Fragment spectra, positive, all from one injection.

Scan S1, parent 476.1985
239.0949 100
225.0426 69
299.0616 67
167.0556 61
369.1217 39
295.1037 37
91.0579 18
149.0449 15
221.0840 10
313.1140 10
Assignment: Reads as siloxane background ion. RT 11 s.

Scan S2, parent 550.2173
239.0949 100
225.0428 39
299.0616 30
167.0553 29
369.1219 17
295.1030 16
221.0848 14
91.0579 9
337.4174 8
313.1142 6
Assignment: Reads as siloxane background ion. RT 14 s.

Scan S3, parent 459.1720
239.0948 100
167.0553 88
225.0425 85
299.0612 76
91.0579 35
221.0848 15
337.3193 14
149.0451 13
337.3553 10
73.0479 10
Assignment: Reads as siloxane background ion. RT 18 s.

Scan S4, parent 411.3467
411.3462 100 C25H47O4+ precursor
95.0859 40 C7H11+
57.0707 36 C4H9+
71.0862 33 C5H11+
97.1015 29 C7H13+
109.1015 24 C8H13+
83.0861 23 C6H11+
81.0704 21 C6H9+
85.1017 19 C6H13+
123.1169 18 C9H15+
Assignment: Tentative composition C25H47O4+. RT 35 s.

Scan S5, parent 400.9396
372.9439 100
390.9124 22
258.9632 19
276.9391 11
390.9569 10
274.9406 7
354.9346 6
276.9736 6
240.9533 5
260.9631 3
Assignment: Reads as inorganic or metal-containing ion. RT 104 s.

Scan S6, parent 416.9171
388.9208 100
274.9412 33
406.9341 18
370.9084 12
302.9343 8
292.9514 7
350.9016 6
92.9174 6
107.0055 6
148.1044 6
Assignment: Reads as inorganic or metal-containing ion. RT 104 s.

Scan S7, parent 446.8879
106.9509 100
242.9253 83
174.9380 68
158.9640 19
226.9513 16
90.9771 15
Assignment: Reads as inorganic or metal-containing ion. RT 107 s.

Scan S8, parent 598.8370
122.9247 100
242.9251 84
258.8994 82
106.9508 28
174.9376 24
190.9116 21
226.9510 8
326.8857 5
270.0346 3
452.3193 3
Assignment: Reads as inorganic or metal-containing ion. RT 107 s.

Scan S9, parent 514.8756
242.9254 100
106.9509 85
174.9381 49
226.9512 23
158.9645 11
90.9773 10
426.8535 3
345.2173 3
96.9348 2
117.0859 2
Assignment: Reads as inorganic or metal-containing ion. RT 107 s.

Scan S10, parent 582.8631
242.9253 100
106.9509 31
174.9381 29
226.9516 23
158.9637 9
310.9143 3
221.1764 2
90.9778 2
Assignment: Reads as inorganic or metal-containing ion. RT 107 s.

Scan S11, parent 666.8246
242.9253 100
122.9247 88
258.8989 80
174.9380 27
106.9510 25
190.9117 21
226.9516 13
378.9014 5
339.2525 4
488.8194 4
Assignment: Reads as inorganic or metal-containing ion. RT 108 s.

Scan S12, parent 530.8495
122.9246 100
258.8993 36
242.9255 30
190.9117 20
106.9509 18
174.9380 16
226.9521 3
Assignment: Reads as inorganic or metal-containing ion. RT 108 s.

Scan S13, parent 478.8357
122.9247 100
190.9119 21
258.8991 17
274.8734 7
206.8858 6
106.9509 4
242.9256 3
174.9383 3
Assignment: Reads as inorganic or metal-containing ion. RT 108 s.

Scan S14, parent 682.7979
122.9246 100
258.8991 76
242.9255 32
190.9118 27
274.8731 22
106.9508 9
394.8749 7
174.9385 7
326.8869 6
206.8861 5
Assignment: Reads as inorganic or metal-containing ion. RT 108 s.

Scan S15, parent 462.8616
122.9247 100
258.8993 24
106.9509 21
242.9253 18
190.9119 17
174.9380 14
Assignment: Reads as inorganic or metal-containing ion. RT 108 s.

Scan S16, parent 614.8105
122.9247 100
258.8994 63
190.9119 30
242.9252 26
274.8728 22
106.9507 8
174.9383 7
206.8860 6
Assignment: Reads as inorganic or metal-containing ion. RT 108 s.

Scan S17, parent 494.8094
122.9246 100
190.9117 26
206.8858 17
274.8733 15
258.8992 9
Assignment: Reads as inorganic or metal-containing ion. RT 109 s.

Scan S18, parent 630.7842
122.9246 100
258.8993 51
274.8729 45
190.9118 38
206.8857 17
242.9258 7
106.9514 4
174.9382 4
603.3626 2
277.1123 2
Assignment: Reads as inorganic or metal-containing ion. RT 109 s.

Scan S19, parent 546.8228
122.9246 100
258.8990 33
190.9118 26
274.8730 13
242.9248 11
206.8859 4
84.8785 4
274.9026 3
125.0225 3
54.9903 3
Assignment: Reads as inorganic or metal-containing ion. RT 109 s.

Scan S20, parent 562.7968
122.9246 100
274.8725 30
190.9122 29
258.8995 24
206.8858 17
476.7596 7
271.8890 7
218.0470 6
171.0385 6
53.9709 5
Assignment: Reads as inorganic or metal-containing ion. RT 109 s.

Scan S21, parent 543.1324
543.1330 100 C21H28NaO15+ precursor
381.0795 27 C15H18NaO10+
227.1063 8 C15H15O2+
159.0984 7
134.8870 7
56.9554 5
Assignment: Tentative composition C21H28NaO15+. RT 110 s.

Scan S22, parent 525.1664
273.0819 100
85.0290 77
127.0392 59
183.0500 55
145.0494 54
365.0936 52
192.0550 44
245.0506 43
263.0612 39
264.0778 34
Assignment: By mass alone: 85.0290 C4H5O2+. Formula: undetermined. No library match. RT 112 s.

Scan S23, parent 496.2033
137.0597 100 C8H9O2+
154.0862 85 C8H12NO2+
291.1703 55
177.0544 20 C10H9O3+
206.1178 15 C12H16NO2+
334.0911 10 C13H18O10+•
115.1232 7
316.0820 4
298.0710 4
232.1322 3
Assignment: Composition C20H34NO13+; not identified further. Class: Organooxygen compounds. This scan alone may not settle the call. RT 116 s.

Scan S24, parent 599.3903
599.3900 100 C31H55N2O9+ precursor
216.1230 48 C10H18NO4+
102.0917 45 C5H12NO+
184.1696 40 C11H22NO+
298.2009 30 C16H28NO4+
385.2694 18 C20H37N2O5+
123.1170 10 C9H15+
302.1959 10 C15H28NO5+
499.3032 8
202.1072 7 C9H16NO4+
Assignment: Tentative composition C31H55N2O9+. RT 117 s.

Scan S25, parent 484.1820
137.0597 100 C8H9O2+
322.1291 31 C16H20NO6+
273.0763 20 C15H13O5+
305.1017 15 C16H17O6+
304.1167 13 C16H18NO5+
290.1021 10 C15H16NO5+
238.1209 8
272.0924 8 C15H14NO4+
171.0659 7 C8H11O4+
330.7216 6
Assignment: C22H30NO11+; most likely C22H29NO11 as [M+H]+. No structure assigned. RT 138 s.

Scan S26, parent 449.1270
287.0740 100 C10H16NaO8+
449.1242 71 C16H26NaO13+ precursor
185.0417 23 C6H10NaO5+
337.4121 15
337.3770 8
Assignment: Tentative composition C16H26NaO13+. RT 138 s.
Chance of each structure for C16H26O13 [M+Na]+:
- 0.25 COC(=O)C1(C)OC2OC(CO)C(OC3OC(CO)C(O)C(O)C3O)C(O)C2O1
- 0.12 2,3-Di-O-acyltrehalose, CC(=O)OC1C(OC2OC(CO)C(O)C(O)C2O)OC(CO)C(O)C1OC(C)=O
- 0.11 COCC(O)C1(CC(O)CO)OC(=O)C(OC2OC(CO)C(O)C(O)C2O)=C1O
- 0.09 COC1=C(OC2OC(CO)C(O)C(O)C2O)C(=O)OC1(CC(O)CO)C(O)CO
- 0.06 CC(=O)OC1C(O)OC(COC2OC(CO)C(O)C(O)C2O)C(O)C1OC(C)=O
- 0.37 something else

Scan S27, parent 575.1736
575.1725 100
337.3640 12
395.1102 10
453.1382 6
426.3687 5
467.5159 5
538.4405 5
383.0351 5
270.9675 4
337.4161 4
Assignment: Tentative composition C26H32NaO13+. RT 180 s.

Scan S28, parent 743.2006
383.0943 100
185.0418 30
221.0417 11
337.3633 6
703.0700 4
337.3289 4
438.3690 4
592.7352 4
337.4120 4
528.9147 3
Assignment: Composition C32H39O20+; not identified further. This scan alone may not settle the call. RT 199 s.

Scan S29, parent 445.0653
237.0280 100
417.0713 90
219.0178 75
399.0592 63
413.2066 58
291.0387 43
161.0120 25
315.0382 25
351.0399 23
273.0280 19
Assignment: Reads as metal adduct ion. RT 202 s.

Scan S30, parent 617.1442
599.1365 100 C27H28NaO14+ (loss of H2O)
617.1465 95 C27H30NaO15+ precursor
581.1301 28
497.1069 20
509.1047 18 C24H22NaO11+
527.1179 17
454.0842 14
479.0960 12
563.1266 11
471.1132 10
Assignment: Likely Vicenin 2, O=c1cc(-c2ccc(O)cc2)oc2c(C3OC(CO)C(O)C(O)C3O)c(O)c(C3OC(CO)C(O)C(O)C3O)c(O)c12 (C27H30O15, [M+Na]+). Class: Flavonoids. RT 206 s.
Chance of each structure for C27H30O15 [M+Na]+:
- 0.80 Vicenin 2, O=c1cc(-c2ccc(O)cc2)oc2c(C3OC(CO)C(O)C(O)C3O)c(O)c(C3OC(CO)C(O)C(O)C3O)c(O)c12
- 0.04 O=c1c(-c2ccc(O)cc2)coc2c(C3OC(CO)C(O)C(O)C3O)c(O)c(C3OC(CO)C(O)C(O)C3O)c(O)c12
- 0.16 something else

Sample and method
Species: Calathea
Instrument: Orbitrap Fusion
Study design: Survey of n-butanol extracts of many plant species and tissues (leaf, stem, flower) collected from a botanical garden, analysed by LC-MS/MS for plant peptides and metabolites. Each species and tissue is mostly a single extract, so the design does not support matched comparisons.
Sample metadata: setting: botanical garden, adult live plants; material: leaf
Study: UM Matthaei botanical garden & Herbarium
